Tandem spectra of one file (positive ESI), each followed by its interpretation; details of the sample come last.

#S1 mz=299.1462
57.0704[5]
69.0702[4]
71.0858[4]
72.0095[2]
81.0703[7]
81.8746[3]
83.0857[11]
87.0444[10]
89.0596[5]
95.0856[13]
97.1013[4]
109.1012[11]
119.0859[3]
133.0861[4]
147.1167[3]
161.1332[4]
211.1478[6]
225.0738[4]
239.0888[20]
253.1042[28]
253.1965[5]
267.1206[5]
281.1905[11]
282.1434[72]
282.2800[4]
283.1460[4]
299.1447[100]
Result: Tentative formulas, best first: C19H23OS+ 0.15. Precursor loses C2H6O to 253.1042. Small ions: 161.1332 C12H17+, 133.0861 C6H13O3+, 109.1012 C8H13+, 97.1013 C7H13+, 95.0856 C7H11+, 89.0596 C4H9O2+, 87.0444 C4H7O2+, 83.0857 C6H11+, 81.0703 C6H9+, 71.0858 C5H11+, 69.0702 C5H9+, 57.0704 C4H9+. It comes off at 276 s.

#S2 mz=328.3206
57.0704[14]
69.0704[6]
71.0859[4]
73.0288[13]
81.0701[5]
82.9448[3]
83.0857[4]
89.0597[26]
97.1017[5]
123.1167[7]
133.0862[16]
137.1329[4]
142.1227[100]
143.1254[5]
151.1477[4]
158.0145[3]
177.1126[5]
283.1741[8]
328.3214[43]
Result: Best ion formula, uncertain: C20H42NO2+. (p = 0.82). It comes off at 317 s.
Peak assignments: 57.0704 = C4H9+; 69.0704 = C5H9+; 71.0859 = C5H11+; 73.0288 = C3H5O2+; 81.0701 = C6H9+; 83.0857 = C6H11+; 97.1017 = C7H13+; 123.1167 = C9H15+; 137.1329 = C10H17+; 142.1227 = C8H16NO+; 151.1477 = C11H19+; 328.3214 = C20H42NO2+ precursor

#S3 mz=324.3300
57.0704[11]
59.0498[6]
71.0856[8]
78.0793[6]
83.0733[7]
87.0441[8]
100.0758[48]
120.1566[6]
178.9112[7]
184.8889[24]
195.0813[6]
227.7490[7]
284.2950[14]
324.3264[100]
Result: Small ions: 100.0758 C5H10NO+, 87.0441 C4H7O2+, 71.0856 C5H11+, 59.0498 C3H7O+, 57.0704 C4H9+. It comes off at 350 s.

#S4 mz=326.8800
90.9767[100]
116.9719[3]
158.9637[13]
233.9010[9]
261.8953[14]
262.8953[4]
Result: Reads as inorganic or metal-containing ion. (p = 0.80). It comes off at 450 s.

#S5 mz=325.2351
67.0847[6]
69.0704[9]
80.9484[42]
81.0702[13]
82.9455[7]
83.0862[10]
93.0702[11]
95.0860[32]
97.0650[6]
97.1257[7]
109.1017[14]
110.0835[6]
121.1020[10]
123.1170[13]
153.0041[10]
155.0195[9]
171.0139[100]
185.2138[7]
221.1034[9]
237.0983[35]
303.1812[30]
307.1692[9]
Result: Small ions: 123.1170 C9H15+, 121.1020 C9H13+, 109.1017 C8H13+, 97.0650 C6H9O+, 95.0860 C7H11+, 93.0702 C7H9+, 83.0862 C6H11+, 81.0702 C6H9+, 69.0704 C5H9+. It comes off at 276 s.

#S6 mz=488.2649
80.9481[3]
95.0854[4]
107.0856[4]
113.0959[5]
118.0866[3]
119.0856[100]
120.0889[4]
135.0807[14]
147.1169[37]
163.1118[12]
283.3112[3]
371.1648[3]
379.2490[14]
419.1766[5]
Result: Tentative formulas, best first: C27H38NO7+ 0.64. If C27H38NO7+: assigned ions: 379.2490 C22H35O5+, 163.1118 C11H15O+, 147.1169 C11H15+, 135.0807 C9H11O+, 119.0856 C9H11+, 113.0959 C7H13O+. It comes off at 254 s.

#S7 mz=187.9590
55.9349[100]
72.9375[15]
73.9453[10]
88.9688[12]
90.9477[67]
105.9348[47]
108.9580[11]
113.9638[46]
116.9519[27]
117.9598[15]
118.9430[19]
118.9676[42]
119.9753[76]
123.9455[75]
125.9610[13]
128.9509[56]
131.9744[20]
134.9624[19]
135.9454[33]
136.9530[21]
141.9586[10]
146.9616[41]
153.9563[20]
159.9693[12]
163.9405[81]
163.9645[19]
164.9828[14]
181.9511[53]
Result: Reads as inorganic or metal-containing ion. (p = 0.80). It comes off at 518 s.

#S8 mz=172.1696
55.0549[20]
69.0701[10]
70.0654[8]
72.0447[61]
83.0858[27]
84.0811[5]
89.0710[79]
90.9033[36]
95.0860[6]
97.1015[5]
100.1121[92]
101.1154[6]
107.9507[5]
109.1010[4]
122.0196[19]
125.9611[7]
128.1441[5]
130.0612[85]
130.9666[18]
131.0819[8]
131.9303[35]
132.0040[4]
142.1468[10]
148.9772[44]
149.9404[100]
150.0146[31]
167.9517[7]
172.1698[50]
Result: Likely formula C10H21NO ([M+H]+, ion C10H22NO+). Much of the strong signal is not assigned to this ion. It comes off at 261 s.

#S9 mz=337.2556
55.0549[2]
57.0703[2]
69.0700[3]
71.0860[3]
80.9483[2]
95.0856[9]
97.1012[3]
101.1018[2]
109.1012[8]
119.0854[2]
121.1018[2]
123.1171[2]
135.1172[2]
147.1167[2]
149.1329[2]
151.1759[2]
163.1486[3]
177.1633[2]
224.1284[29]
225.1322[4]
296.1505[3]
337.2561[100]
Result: Small ions: 163.1486 C12H19+, 149.1329 C11H17+, 147.1167 C11H15+, 135.1172 C10H15+, 123.1171 C9H15+, 121.1018 C9H13+, 119.0854 C9H11+, 109.1012 C8H13+, 97.1012 C7H13+, 95.0856 C7H11+, 71.0860 C5H11+, 69.0700 C5H9+, 57.0703 C4H9+, 55.0549 C4H7+. It comes off at 319 s.

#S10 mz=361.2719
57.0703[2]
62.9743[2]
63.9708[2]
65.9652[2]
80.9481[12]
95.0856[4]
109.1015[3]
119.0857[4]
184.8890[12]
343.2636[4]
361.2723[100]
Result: Best ion formula, uncertain: C23H37O3+. A better scan would help confirm this. It comes off at 296 s.

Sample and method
Source given for the study: environmental samples
MS platform: Q Exactive
Study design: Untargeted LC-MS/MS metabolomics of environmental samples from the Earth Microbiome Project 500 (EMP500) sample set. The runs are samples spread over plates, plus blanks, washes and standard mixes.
Preparation in this study: C18 reversed-phase UHPLC on a Thermo Q Exactive, positive-mode data-dependent LC-MS/MS.
Method: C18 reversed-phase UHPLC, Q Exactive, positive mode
Study: EMP 500 Metabolomics
Keywords: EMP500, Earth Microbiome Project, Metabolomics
